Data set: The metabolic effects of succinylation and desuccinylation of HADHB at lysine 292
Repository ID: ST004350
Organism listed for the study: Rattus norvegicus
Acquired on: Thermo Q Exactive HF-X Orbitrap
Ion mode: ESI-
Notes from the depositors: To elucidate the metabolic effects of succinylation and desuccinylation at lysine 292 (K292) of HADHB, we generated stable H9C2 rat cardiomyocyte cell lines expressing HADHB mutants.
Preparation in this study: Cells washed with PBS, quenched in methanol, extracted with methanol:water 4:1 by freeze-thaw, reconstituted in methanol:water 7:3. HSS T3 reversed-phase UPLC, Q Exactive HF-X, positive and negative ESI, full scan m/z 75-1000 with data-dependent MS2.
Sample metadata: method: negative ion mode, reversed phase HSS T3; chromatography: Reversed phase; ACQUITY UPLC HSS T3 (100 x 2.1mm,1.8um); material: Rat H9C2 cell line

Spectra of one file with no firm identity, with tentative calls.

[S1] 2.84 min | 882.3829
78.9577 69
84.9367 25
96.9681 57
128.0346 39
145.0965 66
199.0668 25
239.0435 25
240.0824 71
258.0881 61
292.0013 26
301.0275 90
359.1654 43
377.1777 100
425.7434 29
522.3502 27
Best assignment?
Formula: undetermined. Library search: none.

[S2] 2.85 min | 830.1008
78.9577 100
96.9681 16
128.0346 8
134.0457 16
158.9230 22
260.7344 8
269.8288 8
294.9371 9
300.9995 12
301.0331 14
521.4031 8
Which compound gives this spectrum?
Likely Acetyl-CoA, CC(=O)SCCNC(=O)CCNC(=O)C(O)C(C)(C)COP(=O)(O)OP(=O)(O)OCC1OC(n2cnc3c(N)ncnc32)C(O)C1OP(=O)(O)O or a close isomer (C23H38N7O17P3S, [M+Na-2H]-). This ion alone may not settle the call.

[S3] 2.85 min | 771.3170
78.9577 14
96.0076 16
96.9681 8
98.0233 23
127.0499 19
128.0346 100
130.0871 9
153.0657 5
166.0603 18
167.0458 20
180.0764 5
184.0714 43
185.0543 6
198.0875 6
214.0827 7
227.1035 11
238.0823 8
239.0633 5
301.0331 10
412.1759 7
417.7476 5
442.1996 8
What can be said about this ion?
Formula: undetermined. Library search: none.

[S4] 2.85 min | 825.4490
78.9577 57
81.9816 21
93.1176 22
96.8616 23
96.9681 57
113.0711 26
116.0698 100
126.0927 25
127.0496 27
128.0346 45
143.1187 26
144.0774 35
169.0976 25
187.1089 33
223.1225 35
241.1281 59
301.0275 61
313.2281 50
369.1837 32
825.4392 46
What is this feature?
Formula: undetermined. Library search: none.

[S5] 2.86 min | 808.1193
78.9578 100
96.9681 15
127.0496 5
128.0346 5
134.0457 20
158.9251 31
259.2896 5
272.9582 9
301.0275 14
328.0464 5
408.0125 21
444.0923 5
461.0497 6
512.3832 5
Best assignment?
Assigned ions: 128.0346 C5H6NO3-, 127.0496 C5H7N2O2-, 96.9681 H2O4P-, 78.9578 O3P-. Likely Acetyl-CoA, CC(=O)SCCNC(=O)CCNC(=O)C(O)C(C)(C)COP(=O)(O)OP(=O)(O)OCC1OC(n2cnc3c(N)ncnc32)C(O)C1OP(=O)(O)O or a close isomer (C23H38N7O17P3S, [M-H]-). Class: Fatty Acyls.
Ranked candidates for C23H38N7O17P3S [M-H]-: Acetyl-CoA, CC(=O)SCCNC(=O)CCNC(=O)C(O)C(C)(C)COP(=O)(O)OP(=O)(O)OCC1OC(n2cnc3c(N)ncnc32)C(O)C1OP(=O)(O)O (0.28) | CC(C)(COP(=O)(O)OP(=O)(O)OCC1OC(n2cnc3c(N)ncnc32)C(O)C1OP(=O)(O)O)C(O)C(=O)NCCC(=O)NCCSCC=O (0.04) | CC(=O)SCCNC(=O)CCNC(=O)C(O)C(C)(C)COP(=O)(O)OP(=O)(O)OCC1OC(n2cnc3c(N)ncnc32)C(OP(=O)(O)O)C1O (0.03) | something else (0.65)

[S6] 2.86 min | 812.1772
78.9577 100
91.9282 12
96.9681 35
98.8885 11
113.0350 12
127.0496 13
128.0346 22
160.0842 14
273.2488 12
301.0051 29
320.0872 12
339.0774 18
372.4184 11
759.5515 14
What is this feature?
Formula: undetermined. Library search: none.

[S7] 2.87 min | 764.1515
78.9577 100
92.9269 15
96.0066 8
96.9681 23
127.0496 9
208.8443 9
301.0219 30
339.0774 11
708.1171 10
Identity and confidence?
Ion C24H37N7NaO14P2S-, likely [M+Na-2H]- of C24H39N7O14P2S; structure open. This ion alone may not settle the call.

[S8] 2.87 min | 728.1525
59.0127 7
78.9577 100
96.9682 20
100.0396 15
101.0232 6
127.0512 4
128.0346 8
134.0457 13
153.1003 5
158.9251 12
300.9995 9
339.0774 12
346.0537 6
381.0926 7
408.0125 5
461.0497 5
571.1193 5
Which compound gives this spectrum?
Fragments: 128.0346 C5H6NO3-, 100.0396 C4H6NO2-, 96.9682 H2O4P-, 78.9577 O3P-. [M-H]- of C23H37N7O14P2S; a weak lead is 3'-dephospho-acetyl-coenzyme A, CC(=O)SCCNC(=O)CCNC(=O)C(O)C(C)(C)COP(=O)(O)OP(=O)(O)OCC1OC(n2cnc3c(N)ncnc32)C(O)C1O or something close to it. Class: Fatty Acyls.
Ranked candidates for C23H37N7O14P2S [M-H]-: 3'-dephospho-acetyl-coenzyme A, CC(=O)SCCNC(=O)CCNC(=O)C(O)C(C)(C)COP(=O)(O)OP(=O)(O)OCC1OC(n2cnc3c(N)ncnc32)C(O)C1O (0.43) | something else (0.57)

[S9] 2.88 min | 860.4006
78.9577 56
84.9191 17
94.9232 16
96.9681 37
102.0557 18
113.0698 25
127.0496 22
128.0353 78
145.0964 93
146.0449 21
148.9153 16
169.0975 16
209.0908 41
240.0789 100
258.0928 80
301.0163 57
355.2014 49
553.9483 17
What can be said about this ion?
Formula: undetermined. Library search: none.

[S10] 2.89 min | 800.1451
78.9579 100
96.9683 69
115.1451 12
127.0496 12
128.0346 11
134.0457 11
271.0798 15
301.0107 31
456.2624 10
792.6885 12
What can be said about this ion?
Formula: undetermined. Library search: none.

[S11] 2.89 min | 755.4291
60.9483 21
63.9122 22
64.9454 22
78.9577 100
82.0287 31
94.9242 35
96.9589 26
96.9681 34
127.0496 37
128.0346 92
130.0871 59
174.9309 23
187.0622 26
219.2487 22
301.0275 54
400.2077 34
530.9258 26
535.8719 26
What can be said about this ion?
Formula: undetermined. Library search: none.

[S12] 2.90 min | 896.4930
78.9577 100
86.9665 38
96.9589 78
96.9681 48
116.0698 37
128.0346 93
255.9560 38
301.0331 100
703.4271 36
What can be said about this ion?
Peaks explained: 301.0331 C15H9O7-, 78.9577 O3P-. Best ion formula, uncertain: C46H75NO14P-.

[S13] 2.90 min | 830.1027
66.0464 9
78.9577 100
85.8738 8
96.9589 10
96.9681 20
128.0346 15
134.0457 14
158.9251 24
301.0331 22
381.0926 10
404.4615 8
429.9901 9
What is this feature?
Likely Acetyl-CoA, CC(=O)SCCNC(=O)CCNC(=O)C(O)C(C)(C)COP(=O)(O)OP(=O)(O)OCC1OC(n2cnc3c(N)ncnc32)C(O)C1OP(=O)(O)O or a close isomer (C23H38N7O17P3S, [M+Na-2H]-). This ion alone may not settle the call.

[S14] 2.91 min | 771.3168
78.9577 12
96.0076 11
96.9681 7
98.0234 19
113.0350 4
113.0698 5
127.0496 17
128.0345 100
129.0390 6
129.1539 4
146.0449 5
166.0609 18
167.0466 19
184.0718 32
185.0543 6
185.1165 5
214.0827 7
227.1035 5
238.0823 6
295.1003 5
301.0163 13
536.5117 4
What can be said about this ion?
Formula: undetermined. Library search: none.

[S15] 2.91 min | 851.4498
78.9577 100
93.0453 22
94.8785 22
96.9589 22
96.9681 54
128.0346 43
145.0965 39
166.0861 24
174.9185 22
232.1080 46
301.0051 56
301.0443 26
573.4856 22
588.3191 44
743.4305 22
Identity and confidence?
Formula: undetermined. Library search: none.

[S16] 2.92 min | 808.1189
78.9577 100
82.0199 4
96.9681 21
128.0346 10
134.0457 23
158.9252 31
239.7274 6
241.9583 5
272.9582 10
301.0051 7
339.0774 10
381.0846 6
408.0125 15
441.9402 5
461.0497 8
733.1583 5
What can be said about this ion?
Likely Acetyl-CoA, CC(=O)SCCNC(=O)CCNC(=O)C(O)C(C)(C)COP(=O)(O)OP(=O)(O)OCC1OC(n2cnc3c(N)ncnc32)C(O)C1OP(=O)(O)O or a close isomer (C23H38N7O17P3S, [M-H]-).
Ranked candidates for C23H38N7O17P3S [M-H]-: Acetyl-CoA, CC(=O)SCCNC(=O)CCNC(=O)C(O)C(C)(C)COP(=O)(O)OP(=O)(O)OCC1OC(n2cnc3c(N)ncnc32)C(O)C1OP(=O)(O)O (0.27) | CC(C)(COP(=O)(O)OP(=O)(O)OCC1OC(n2cnc3c(N)ncnc32)C(O)C1OP(=O)(O)O)C(O)C(=O)NCCC(=O)NCCSCC=O (0.04) | CC(=O)SCCNC(=O)CCNC(=O)C(O)C(C)(C)COP(=O)(O)OP(=O)(O)OCC1OC(n2cnc3c(N)ncnc32)C(OP(=O)(O)O)C1O (0.03) | something else (0.66)

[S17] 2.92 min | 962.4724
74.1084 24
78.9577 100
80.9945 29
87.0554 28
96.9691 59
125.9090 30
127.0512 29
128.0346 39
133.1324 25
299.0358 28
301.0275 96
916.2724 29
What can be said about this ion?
Formula: undetermined. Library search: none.

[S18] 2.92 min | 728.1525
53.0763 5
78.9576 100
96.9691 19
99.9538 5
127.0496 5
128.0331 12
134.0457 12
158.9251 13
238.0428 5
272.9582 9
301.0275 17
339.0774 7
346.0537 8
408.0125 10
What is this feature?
Fragment formulas: 96.9691 H2O4P-, 78.9576 O3P-. [M-H]- of C23H37N7O14P2S; a weak lead is 3'-dephospho-acetyl-coenzyme A, CC(=O)SCCNC(=O)CCNC(=O)C(O)C(C)(C)COP(=O)(O)OP(=O)(O)OCC1OC(n2cnc3c(N)ncnc32)C(O)C1O or something close to it. Class: Fatty Acyls.
Ranked candidates for C23H37N7O14P2S [M-H]-: 3'-dephospho-acetyl-coenzyme A, CC(=O)SCCNC(=O)CCNC(=O)C(O)C(C)(C)COP(=O)(O)OP(=O)(O)OCC1OC(n2cnc3c(N)ncnc32)C(O)C1O (0.43) | something else (0.57)

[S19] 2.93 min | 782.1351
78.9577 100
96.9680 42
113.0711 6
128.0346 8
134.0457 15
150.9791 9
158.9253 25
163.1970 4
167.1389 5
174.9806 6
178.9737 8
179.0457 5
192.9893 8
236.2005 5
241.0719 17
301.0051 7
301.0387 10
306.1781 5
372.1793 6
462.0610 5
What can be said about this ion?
Formula: undetermined. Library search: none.

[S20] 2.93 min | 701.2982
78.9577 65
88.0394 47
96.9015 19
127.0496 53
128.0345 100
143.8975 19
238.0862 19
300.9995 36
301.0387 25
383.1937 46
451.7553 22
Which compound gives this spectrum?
Formula: undetermined. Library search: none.

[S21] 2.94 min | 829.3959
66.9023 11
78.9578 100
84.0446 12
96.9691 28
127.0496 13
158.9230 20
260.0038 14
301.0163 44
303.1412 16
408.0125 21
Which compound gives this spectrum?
Formula: undetermined. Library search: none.

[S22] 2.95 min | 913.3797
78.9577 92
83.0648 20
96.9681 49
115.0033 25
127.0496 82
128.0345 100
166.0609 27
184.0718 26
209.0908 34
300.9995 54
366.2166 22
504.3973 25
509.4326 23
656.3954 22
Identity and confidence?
Formula: undetermined. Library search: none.
